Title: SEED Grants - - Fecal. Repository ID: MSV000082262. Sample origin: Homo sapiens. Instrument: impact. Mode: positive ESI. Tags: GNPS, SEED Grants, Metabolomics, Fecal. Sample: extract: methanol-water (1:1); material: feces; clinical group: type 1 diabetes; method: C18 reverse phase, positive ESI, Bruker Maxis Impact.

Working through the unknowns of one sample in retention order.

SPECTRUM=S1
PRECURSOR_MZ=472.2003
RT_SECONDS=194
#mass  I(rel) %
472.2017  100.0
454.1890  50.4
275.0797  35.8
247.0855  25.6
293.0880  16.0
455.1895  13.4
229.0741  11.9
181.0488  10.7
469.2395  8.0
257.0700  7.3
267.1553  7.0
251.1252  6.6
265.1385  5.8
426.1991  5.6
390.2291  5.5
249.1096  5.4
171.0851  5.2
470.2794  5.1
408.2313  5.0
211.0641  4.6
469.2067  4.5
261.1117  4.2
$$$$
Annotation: Losses from the precursor: H2O to 454.1890. Candidate ion formulas, none certain: C23H31NNaO8+ 0.13. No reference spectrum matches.

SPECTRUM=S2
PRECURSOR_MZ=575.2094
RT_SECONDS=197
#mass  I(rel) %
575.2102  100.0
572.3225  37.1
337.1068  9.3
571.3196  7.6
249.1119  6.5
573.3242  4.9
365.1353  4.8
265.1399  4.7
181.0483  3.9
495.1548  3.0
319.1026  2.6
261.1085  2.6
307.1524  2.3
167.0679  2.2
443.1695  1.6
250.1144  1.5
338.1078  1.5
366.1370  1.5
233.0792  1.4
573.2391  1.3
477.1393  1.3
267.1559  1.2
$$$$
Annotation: Ion formula probably C27H36NaO12+.

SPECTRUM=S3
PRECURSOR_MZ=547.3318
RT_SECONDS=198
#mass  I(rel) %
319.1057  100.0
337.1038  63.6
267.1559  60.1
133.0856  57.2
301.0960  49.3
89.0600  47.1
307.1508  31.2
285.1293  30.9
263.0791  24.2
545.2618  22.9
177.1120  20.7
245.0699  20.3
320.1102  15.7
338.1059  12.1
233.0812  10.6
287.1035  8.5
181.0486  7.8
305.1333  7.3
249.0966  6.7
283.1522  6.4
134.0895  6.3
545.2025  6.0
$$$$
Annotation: Ion formula C24H51O13+; adduct and structure open. Some main peaks are unassigned, so the spectrum may be mixed.
